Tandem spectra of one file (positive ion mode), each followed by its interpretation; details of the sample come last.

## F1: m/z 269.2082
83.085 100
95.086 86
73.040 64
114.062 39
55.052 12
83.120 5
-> [M+Na]+ of C14H30O3; best candidate, uncertain: Hydroxycitronellal diethyl acetal, CCOC(CC(C)CCCC(C)(C)O)OCC.
Assigned peaks: m/z 95.086 C7H11+ | m/z 83.085 C6H11+
Chance of each structure for C14H30O3 [M+Na]+: Hydroxycitronellal diethyl acetal, CCOC(CC(C)CCCC(C)(C)O)OCC: 0.53 | none of these: 0.47

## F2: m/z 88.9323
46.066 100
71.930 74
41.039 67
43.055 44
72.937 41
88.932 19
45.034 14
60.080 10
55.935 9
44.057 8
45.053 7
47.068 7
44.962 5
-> Reads as iron adduct ion (FeHO2+).

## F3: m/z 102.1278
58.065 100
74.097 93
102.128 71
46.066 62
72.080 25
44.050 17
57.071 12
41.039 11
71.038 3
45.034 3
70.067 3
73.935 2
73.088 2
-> Likely Triethylamine, CCN(CC)CC (C6H15N, [M+H]+). Likely class: Organonitrogen compounds.
Assigned peaks: m/z 102.128 C6H16N+ precursor | m/z 74.097 C4H12N+ | m/z 72.080 C4H10N+ | m/z 58.065 C3H8N+ | m/z 57.071 C4H9+ | m/z 46.066 C2H8N+ | m/z 41.039 C3H5+
Chance of each structure for C6H15N [M+H]+: Triethylamine, CCN(CC)CC: 0.80 | none of these: 0.20

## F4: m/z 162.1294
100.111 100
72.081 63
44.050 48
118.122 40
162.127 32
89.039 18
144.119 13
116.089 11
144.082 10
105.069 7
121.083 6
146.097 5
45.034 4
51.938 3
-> Mass differences fit H2O to 144.119. By mass alone: 100.111 C6H14N+, 89.039 C7H5+, 72.081 C4H10N+, 44.050 C2H6N+. Formula: undetermined. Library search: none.

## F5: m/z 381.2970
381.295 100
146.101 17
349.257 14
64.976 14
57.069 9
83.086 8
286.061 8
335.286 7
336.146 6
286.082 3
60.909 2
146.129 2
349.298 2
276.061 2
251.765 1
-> By mass alone: 146.129 C6H16N3O+, 83.086 C6H11+, 57.069 C4H9+. Formula: undetermined. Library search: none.

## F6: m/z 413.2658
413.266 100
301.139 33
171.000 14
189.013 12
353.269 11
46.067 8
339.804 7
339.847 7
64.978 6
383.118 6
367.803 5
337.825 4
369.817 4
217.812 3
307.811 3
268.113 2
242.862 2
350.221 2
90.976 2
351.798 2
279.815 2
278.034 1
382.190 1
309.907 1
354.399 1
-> Tentatively Diisooctyl phthalate, CC(C)CCCCCOC(=O)c1ccccc1C(=O)OCCCCCC(C)C or a related isomer (C24H38O4, [M+Na]+).

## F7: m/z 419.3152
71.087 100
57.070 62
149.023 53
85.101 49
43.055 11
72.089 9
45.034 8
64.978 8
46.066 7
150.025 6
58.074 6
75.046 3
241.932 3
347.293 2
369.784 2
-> Ion formula probably C26H43O4+. The call may need more than this one scan.
Assigned peaks: m/z 149.023 C8H5O3+ | m/z 85.101 C6H13+ | m/z 57.070 C4H9+ | m/z 45.034 C2H5O+ | m/z 43.055 C3H7+

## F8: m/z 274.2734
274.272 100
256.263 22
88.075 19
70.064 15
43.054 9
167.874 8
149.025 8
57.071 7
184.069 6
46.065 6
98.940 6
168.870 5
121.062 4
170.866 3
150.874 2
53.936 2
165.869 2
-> Ion formula C16H36NO2+; adduct and structure open.
Assigned peaks: m/z 274.272 C16H36NO2+ precursor | m/z 256.263 C16H34NO+ | m/z 88.075 C4H10NO+ | m/z 70.064 C4H8N+ | m/z 57.071 C4H9+ | m/z 46.065 C2H8N+ | m/z 43.054 C3H7+
Chance of each structure: Palmitic acid, CCCCCCCCCCCCCCCC(=O)O as [M+NH4]+: 0.30 | Lauryldiethanolamine, CCCCCCCCCCCCN(CCO)CCO as [M+H]+: 0.07 | none of these: 0.63

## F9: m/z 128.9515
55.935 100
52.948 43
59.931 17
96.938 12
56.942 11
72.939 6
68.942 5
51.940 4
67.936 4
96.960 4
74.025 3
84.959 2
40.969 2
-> Reads as inorganic or metal-containing ion.

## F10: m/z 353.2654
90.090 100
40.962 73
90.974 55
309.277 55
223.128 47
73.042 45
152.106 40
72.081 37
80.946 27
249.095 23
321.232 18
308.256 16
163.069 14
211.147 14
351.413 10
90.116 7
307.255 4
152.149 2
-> By mass alone: 90.090 C4H12NO+, 72.081 C4H10N+. Formula: undetermined. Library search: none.

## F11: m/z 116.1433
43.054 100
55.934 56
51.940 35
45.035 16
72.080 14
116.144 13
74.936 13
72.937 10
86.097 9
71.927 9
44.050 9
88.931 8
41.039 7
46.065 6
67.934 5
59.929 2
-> Likely formula C7H17N ([M+H]+, ion C7H18N+). Much of the strong signal is not assigned to this ion.

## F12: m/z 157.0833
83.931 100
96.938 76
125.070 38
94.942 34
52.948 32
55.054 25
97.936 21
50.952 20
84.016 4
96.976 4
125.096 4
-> Reads as inorganic or metal-containing ion.

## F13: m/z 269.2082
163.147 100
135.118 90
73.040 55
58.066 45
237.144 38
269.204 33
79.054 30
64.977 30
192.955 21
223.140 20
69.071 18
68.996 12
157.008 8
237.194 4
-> By mass alone: 69.071 C5H9+, 58.066 C3H8N+. Formula: undetermined. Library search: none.

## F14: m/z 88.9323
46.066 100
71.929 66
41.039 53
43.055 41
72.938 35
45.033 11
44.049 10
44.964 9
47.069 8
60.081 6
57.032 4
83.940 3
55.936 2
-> Reads as iron adduct ion (FeHO2+).

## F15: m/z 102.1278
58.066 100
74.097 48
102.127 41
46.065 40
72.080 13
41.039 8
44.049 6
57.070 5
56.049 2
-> Likely Triethylamine, CCN(CC)CC (C6H15N, [M+H]+). Likely class: Organonitrogen compounds.
Assigned peaks: m/z 102.127 C6H16N+ precursor | m/z 74.097 C4H12N+ | m/z 72.080 C4H10N+ | m/z 58.066 C3H8N+ | m/z 57.070 C4H9+ | m/z 46.065 C2H8N+ | m/z 44.049 C2H6N+ | m/z 41.039 C3H5+
Chance of each structure for C6H15N [M+H]+: Triethylamine, CCN(CC)CC: 0.80 | none of these: 0.20

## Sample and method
Organism: Homo sapiens
Acquired on: 6545 Q-TOF LC/MS
Title: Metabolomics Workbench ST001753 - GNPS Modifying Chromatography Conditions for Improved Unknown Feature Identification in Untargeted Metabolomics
